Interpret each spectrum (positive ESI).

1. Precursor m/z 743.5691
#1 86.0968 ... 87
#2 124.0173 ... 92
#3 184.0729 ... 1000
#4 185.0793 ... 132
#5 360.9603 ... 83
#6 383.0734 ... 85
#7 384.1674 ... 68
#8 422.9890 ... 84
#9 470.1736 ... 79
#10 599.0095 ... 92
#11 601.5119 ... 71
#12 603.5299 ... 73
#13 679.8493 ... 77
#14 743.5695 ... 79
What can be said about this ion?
Best ion formula, uncertain: C41H80N2O7P+. (p = 0.78). It comes off at 409 s.
Annotated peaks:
m/z 743.5695 C41H80N2O7P+ precursor
m/z 86.0968 C5H12N+

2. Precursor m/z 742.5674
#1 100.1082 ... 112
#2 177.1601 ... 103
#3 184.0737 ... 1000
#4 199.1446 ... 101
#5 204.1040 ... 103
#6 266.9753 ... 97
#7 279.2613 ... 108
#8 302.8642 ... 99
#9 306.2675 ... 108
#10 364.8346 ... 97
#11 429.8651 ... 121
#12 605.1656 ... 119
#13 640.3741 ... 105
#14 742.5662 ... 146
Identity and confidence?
Best ion formula, uncertain: C40H82NNaO7P+. Another ion of the same compound would help confirm this. (p = 0.86). It comes off at 395 s.

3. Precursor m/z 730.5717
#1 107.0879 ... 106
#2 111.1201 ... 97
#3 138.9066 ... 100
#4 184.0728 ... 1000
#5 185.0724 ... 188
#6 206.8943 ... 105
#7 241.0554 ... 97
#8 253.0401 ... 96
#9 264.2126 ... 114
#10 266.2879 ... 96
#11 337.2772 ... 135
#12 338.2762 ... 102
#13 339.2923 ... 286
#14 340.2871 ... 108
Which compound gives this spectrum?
Best ion formula, uncertain: C41H81NO7P+. Class: Glycerophospholipids. (p = 0.79). It comes off at 644 s.
Annotated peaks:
m/z 339.2923 C24H37N+•
m/z 337.2772 C24H35N+•

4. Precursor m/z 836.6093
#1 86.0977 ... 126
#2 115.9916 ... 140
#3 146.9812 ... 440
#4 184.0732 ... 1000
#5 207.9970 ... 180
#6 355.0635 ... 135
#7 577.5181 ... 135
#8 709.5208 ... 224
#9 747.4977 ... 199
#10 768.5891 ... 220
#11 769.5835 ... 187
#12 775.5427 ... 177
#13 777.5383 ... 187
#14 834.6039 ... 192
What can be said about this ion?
Best ion formula, uncertain: C46H88NNaO8P+. Another ion of the same compound would help confirm this. (p = 0.70). It comes off at 603 s.
Annotated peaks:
m/z 777.5383 C43H79NaO8P+
m/z 709.5208 C41H74O7P+
m/z 207.9970 C3H8NNaO6P+
m/z 146.9812 C2H5NaO4P+

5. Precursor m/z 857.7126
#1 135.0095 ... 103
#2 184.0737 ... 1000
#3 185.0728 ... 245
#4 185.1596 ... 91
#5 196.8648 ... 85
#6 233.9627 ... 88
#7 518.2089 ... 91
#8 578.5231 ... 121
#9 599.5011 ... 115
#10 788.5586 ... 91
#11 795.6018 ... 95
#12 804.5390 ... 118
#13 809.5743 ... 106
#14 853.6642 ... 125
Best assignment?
A weak lead: PC O-42:2, C50H98NO7P, [M+H]+. What was isolated is the M+1 isotope of that ion. (p = 0.57). It comes off at 521 s.

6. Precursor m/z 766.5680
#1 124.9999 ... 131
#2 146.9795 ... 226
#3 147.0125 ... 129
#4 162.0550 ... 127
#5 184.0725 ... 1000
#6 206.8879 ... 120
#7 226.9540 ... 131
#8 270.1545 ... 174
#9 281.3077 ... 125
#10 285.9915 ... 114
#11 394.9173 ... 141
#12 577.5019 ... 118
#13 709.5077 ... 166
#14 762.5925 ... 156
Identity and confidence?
Best ion formula, uncertain: C44H81NO7P+. This scan alone may not settle the call. (p = 0.64). It comes off at 681 s.
Annotated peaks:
m/z 709.5077 C40H72NO7P+•
m/z 162.0550 C9H8NO2+
m/z 124.9999 C2H6O4P+

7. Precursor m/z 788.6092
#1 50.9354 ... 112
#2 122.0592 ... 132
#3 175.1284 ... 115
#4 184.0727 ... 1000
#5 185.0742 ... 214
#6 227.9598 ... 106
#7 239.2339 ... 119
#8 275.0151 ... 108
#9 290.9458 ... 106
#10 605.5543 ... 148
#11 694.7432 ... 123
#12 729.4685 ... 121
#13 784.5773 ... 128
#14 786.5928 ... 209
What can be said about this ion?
Best ion formula, uncertain: C44H87NO8P+. This scan alone may not settle the call. It comes off at 746 s.

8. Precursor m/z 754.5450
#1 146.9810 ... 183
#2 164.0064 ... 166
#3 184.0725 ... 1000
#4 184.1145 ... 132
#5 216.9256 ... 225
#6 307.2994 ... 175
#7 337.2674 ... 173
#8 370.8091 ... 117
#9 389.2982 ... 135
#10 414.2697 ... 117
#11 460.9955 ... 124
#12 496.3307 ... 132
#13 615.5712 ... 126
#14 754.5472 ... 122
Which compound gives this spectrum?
No confident formula. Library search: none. It comes off at 642 s.

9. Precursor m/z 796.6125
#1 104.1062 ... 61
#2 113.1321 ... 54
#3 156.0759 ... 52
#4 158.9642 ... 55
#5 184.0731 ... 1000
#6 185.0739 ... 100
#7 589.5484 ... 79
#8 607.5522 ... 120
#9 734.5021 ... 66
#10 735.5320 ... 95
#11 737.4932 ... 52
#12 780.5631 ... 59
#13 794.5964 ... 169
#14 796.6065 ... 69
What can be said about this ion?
No confident formula. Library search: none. It comes off at 799 s.

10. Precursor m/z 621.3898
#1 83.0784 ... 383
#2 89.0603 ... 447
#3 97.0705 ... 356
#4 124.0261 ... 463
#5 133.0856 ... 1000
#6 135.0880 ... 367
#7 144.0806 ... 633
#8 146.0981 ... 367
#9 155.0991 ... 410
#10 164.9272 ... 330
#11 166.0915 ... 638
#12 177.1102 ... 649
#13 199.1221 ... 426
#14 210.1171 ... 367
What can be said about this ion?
No confident formula. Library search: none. It comes off at 250 s.

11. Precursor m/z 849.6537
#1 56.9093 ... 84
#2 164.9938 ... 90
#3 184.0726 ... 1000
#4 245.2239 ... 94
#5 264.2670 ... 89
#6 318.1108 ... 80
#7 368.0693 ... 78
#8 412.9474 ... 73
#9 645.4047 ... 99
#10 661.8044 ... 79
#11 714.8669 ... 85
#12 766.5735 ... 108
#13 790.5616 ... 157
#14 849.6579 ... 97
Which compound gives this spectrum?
A weak lead: PC O-42:6, C50H90NO7P, [M+H]+. What was isolated is the M+1 isotope of that ion. (p = 0.63). It comes off at 493 s.

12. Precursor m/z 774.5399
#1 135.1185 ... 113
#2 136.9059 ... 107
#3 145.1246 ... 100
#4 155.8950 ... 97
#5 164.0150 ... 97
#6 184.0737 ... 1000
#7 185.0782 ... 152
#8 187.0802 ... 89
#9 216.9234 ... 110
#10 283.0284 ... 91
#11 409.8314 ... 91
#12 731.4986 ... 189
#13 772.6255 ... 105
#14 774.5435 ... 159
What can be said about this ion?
Best ion formula, uncertain: C45H77NO7P+. (p = 0.74). It comes off at 670 s.
Annotated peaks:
m/z 774.5435 C45H77NO7P+ precursor
m/z 731.4986 C43H72O7P+

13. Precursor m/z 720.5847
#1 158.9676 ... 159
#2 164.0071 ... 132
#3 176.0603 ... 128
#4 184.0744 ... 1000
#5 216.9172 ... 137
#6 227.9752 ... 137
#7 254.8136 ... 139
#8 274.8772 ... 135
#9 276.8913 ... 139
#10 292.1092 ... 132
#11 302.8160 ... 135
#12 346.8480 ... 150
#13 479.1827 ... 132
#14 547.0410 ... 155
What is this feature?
Best ion formula, uncertain: C40H83NO7P+. This scan alone may not settle the call. Much of the strong signal is not assigned to this ion. It comes off at 691 s.

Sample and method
Instrument: maXis
Run type: pooled QC
Method: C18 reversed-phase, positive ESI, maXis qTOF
Title: Cross Sectional CF Sputum Samples
